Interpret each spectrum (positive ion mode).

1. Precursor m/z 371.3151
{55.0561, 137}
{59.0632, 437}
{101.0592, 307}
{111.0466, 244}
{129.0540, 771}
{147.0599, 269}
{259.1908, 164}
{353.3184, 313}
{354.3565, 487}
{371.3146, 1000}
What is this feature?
Tentative composition C22H43O4+. It comes off at 2.4 min.

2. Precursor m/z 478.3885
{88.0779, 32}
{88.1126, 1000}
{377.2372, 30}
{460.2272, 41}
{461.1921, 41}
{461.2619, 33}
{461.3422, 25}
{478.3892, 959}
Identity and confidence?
Tentative composition C29H52NO4+. A better scan would help confirm this. Confidence 0.86. It comes off at 2.4 min.
Fragment ions: 88.1126: C5H14N+ | 478.3892: precursor

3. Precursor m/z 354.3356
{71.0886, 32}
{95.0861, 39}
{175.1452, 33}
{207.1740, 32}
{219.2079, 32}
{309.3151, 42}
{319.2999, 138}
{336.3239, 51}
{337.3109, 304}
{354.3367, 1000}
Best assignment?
Ion formula C22H44NO2+; adduct and structure open. A better scan would help confirm this. Confidence 0.96. It comes off at 2.5 min.
Fragment ions: 95.0861: C7H11+ | 309.3151: C21H41O+ loss of CH3NO | 319.2999: C22H39O+ loss of H2O + NH3 | 337.3109: C22H41O2+ loss of NH3 | 354.3367: precursor

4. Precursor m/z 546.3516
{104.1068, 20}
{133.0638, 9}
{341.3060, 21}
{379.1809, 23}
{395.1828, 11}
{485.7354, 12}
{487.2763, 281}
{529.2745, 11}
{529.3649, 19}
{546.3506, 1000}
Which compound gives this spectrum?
Ion formula C26H54NNaO7P+; adduct and structure open. A better scan would help confirm this. It comes off at 2.5 min.

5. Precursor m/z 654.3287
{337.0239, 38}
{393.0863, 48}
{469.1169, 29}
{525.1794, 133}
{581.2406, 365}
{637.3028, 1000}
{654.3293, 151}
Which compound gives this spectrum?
[M+NH4]+ of C33H50O8P2; best candidate, uncertain: CC(C)(C)c1ccc(OP2(=O)OCC3(CO2)COP(=O)(Oc2ccc(C(C)(C)C)cc2C(C)(C)C)OC3)c(C(C)(C)C)c1. Confidence 0.63. It comes off at 2.5 min.
Candidates for C33H50O8P2 [M+NH4]+, with the chance of each: CC(C)(C)c1ccc(OP2(=O)OCC3(CO2)COP(=O)(Oc2ccc(C(C)(C)C)cc2C(C)(C)C)OC3)c(C(C)(C)C)c1, p=0.63 | none of these, p=0.37
Fragment ions: 393.0863: C15H23O8P2+ | 525.1794: C25H35O8P2+ loss of C8H19N | 581.2406: C29H43O8P2+ loss of C4H11N | 637.3028: C33H51O8P2+ loss of NH3 | 654.3293: precursor

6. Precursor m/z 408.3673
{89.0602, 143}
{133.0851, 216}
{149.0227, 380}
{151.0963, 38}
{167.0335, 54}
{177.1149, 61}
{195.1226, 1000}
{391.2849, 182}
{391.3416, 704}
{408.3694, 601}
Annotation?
[M+NH4]+ of C22H46O5; a weak lead is 2-[2-[2-(2-tetradecoxyethoxy)ethoxy]ethoxy]ethanol, CCCCCCCCCCCCCCOCCOCCOCCOCCO or something close to it. Confidence 0.62. It comes off at 2.5 min.
Candidates for C22H46O5 [M+NH4]+, with the chance of each: 2-[2-[2-(2-tetradecoxyethoxy)ethoxy]ethoxy]ethanol, CCCCCCCCCCCCCCOCCOCCOCCOCCO, p=0.62 | none of these, p=0.38
Fragment ions: 195.1226: C8H19O5+ | 391.3416: C22H47O5+ loss of NH3 | 408.3694: precursor

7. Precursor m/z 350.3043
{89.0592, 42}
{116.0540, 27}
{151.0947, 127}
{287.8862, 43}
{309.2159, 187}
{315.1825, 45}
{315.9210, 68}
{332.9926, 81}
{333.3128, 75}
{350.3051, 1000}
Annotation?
Tentative composition C22H40NO2+. A better scan would help confirm this. It comes off at 2.6 min.

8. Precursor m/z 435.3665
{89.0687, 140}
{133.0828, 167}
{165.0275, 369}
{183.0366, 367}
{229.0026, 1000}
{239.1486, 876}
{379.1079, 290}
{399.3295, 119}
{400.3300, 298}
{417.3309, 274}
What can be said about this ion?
Tentative composition C24H51O6+. A better scan would help confirm this. It comes off at 2.6 min.

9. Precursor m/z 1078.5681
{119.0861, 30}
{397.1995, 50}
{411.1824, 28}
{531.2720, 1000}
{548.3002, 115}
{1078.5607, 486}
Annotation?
Tentative composition C66H80NO12+. Another ion of the same compound would help confirm this. Some main peaks are unassigned, so the spectrum may be mixed. It comes off at 2.6 min.

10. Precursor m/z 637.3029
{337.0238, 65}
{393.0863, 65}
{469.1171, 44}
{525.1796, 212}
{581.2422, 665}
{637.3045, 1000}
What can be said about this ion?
Tentative composition C33H51O8P2+. Another ion of the same compound would help confirm this. Confidence 0.71. It comes off at 2.7 min.
Fragment ions: 337.0238: C11H15O8P2+ | 393.0863: C15H23O8P2+ | 469.1171: C21H27O8P2+ loss of C12H24 | 525.1796: C25H35O8P2+ loss of C8H16 | 581.2422: C29H43O8P2+ loss of C4H8 | 637.3045: precursor

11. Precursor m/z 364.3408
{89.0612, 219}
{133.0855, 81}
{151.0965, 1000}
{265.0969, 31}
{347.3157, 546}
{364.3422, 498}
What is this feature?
[M+NH4]+ of C20H42O4; probably 2-[2-(2-tetradecoxyethoxy)ethoxy]ethanol, CCCCCCCCCCCCCCOCCOCCOCCO or a near isomer. Class: Organooxygen compounds. Confidence 0.72. It comes off at 2.7 min.
Candidates for C20H42O4 [M+NH4]+, with the chance of each: 2-[2-(2-tetradecoxyethoxy)ethoxy]ethanol, CCCCCCCCCCCCCCOCCOCCOCCO, p=0.72 | none of these, p=0.28
Fragment ions: 151.0965: C6H15O4+ | 347.3157: C20H43O4+ loss of NH3 | 364.3422: precursor

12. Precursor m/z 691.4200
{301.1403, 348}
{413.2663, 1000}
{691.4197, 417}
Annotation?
Tentative composition C40H60NaO8+. A better scan would help confirm this. Confidence 0.85. It comes off at 2.8 min.
Fragment ions: 301.1403: C16H22NaO4+ | 413.2663: C24H38NaO4+ | 691.4197: precursor

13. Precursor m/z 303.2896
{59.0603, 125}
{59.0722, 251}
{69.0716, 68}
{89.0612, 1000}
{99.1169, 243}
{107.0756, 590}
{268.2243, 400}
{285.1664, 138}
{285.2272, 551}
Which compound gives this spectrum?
Tentative composition C18H39O3+. Another ion of the same compound would help confirm this. It comes off at 2.8 min.

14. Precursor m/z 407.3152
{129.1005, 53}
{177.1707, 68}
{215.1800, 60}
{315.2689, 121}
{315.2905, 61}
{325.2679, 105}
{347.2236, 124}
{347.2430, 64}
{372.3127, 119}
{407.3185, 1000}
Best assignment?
No confident formula. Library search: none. It comes off at 2.8 min.

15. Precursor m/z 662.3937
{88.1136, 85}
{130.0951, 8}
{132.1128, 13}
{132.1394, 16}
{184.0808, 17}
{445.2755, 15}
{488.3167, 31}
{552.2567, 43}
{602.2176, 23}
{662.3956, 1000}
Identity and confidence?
By mass alone: 132.1394 C7H18NO+, 132.1128 C5H14N3O+. No confident formula. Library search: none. It comes off at 2.8 min.

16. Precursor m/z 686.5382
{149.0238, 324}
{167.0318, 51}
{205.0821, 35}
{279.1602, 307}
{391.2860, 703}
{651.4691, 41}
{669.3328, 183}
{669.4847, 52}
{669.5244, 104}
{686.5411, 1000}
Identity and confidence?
Tentative composition C35H76NO11+. A better scan would help confirm this. It comes off at 2.8 min.

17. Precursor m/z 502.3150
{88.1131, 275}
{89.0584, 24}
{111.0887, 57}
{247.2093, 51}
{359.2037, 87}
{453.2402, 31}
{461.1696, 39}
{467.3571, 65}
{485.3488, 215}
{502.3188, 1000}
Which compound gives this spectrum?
By mass alone: 88.1131 C5H14N+. No confident formula. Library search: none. It comes off at 2.9 min.

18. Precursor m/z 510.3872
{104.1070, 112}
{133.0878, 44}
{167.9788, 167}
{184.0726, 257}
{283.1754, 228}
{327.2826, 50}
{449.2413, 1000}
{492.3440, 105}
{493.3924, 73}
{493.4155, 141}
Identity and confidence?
Ion formula C26H57NO6P+; adduct and structure open. It comes off at 2.9 min.

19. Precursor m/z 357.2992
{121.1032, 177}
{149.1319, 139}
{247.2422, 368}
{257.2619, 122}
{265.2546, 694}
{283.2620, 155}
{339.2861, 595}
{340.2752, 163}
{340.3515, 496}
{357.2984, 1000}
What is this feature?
Ion formula C21H41O4+; adduct and structure open. A better scan would help confirm this. It comes off at 2.9 min.

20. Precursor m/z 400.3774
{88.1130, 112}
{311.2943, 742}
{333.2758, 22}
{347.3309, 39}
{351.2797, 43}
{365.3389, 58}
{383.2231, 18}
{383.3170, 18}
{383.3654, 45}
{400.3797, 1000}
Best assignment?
Tentative composition C24H50NO3+. Confidence 0.72. It comes off at 2.9 min.
Candidates for C24H50NO3 [M]+, with the chance of each: 2-hydroxyethyl-dimethyl-(2-octadecanoyloxyethyl)azanium, CCCCCCCCCCCCCCCCCC(=O)OCC[N+](C)(C)CCO, p=0.14 | none of these, p=0.86
Fragment ions: 88.1130: C5H14N+ | 311.2943: C20H39O2+ loss of C4H11NO | 347.3309: C24H43O+ loss of 2 H2O + NH3 | 400.3797: precursor

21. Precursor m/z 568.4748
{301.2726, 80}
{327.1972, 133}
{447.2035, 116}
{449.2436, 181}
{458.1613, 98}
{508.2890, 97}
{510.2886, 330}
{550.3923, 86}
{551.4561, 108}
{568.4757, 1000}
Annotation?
Tentative composition C30H66NO8+. A better scan would help confirm this. It comes off at 2.9 min.

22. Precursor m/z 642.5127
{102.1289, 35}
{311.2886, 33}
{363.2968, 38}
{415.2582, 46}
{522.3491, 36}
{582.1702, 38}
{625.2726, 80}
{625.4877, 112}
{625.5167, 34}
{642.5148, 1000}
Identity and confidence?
Tentative composition C33H72NO10+. A better scan would help confirm this. It comes off at 2.9 min.

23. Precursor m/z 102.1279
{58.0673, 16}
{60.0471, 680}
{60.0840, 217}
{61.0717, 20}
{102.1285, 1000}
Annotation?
Tentative composition C6H16N+. It comes off at 2.9 min.

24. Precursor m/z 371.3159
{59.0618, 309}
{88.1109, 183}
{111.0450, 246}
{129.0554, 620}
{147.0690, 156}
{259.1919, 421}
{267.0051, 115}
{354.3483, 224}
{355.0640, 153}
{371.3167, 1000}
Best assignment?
Ion formula C22H43O4+; adduct and structure open. A better scan would help confirm this. It comes off at 3.0 min.

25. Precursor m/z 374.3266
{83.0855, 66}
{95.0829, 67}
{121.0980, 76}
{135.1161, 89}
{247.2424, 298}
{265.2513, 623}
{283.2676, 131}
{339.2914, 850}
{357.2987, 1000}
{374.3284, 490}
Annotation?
Probably MG 18:1, C21H40O4, as [M+NH4]+. Confidence 0.90. It comes off at 3.0 min.
Fragment ions: 83.0855: C6H11+ | 135.1161: C10H15+ | 247.2424: C18H31+ loss of C3H13NO4 | 265.2513: C18H33O+ loss of C3H11NO3 | 339.2914: C21H39O3+ loss of H2O + NH3 | 357.2987: C21H41O4+ loss of NH3 | 374.3284: precursor

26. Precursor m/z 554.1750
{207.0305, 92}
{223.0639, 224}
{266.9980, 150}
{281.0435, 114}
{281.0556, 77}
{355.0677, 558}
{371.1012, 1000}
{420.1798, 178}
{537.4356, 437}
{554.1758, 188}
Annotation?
Reads as siloxane background ion. Confidence 0.95. It comes off at 3.0 min.

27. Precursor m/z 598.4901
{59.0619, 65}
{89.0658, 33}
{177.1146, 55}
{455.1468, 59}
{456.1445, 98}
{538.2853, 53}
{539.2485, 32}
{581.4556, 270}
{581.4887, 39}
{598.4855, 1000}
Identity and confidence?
Ion formula C31H68NO9+; adduct and structure open. A better scan would help confirm this. It comes off at 3.0 min.

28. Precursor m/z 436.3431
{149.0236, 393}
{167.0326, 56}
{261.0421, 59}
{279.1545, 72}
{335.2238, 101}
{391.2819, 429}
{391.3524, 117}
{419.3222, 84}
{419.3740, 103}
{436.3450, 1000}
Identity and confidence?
Ion formula C26H46NO4+; adduct and structure open. A better scan would help confirm this. It comes off at 3.0 min.

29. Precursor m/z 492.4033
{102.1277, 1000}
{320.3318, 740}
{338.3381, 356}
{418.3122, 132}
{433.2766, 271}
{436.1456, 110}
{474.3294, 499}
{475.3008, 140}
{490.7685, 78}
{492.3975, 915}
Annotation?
Tentative composition C30H54NO4+. A better scan would help confirm this. Confidence 0.80. It comes off at 3.0 min.
Fragment ions: 320.3318: C22H42N+ loss of C8H12O4

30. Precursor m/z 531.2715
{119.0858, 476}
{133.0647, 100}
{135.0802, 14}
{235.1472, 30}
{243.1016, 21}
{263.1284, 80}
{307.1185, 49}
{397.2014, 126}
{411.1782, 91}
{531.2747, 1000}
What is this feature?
By mass alone: 119.0858 C9H11+. Ranked ion formulas (unconfirmed): C26H44O9P+ 0.34; C33H39O6+ 0.11; C31H40NaO6+ 0.08. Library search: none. It comes off at 3.0 min.

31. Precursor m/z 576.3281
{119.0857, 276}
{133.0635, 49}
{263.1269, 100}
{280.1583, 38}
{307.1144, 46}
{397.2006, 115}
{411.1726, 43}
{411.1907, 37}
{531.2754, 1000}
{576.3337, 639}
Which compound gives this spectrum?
By mass alone: 119.0857 C9H11+. Ranked ion formulas (unconfirmed): C28H51NO9P+ 0.31. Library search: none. It comes off at 3.0 min.

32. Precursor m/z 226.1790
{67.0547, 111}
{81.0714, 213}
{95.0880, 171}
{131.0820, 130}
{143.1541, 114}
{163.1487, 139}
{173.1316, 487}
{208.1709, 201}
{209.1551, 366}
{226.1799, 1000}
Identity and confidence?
Tentative composition C13H24NO2+. Confidence 0.80. It comes off at 3.0 min.
Candidates for C13H23NO2 [M+H]+, with the chance of each: Cornifronin B, CCC(O)CC(C)C=C(C)C=C(C)C(N)=O, p=0.13 | NCC1(CC(=O)O)CCCC2CCCCC21, p=0.06 | none of these, p=0.81
Fragment ions: 67.0547: C5H7+ loss of C8H17NO2 | 163.1487: C12H19+ loss of CH5NO2 | 173.1316: C13H17+ loss of 2 H2O + NH3 | 208.1709: C13H22NO+ loss of H2O | 209.1551: C13H21O2+ loss of NH3 | 226.1799: precursor

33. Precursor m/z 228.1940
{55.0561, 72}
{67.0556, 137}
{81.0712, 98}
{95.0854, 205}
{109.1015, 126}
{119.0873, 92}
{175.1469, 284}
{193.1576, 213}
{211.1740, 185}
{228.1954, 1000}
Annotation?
Tentative composition C13H26NO2+. A better scan would help confirm this. It comes off at 3.0 min.

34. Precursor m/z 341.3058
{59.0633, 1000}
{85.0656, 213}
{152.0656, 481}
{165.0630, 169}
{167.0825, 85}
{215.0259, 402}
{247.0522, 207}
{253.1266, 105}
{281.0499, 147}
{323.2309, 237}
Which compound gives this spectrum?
Tentative composition C21H41O3+. This spectrum alone may not be enough to confirm it. It comes off at 3.0 min.

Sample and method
Run type: pooled QC
Title: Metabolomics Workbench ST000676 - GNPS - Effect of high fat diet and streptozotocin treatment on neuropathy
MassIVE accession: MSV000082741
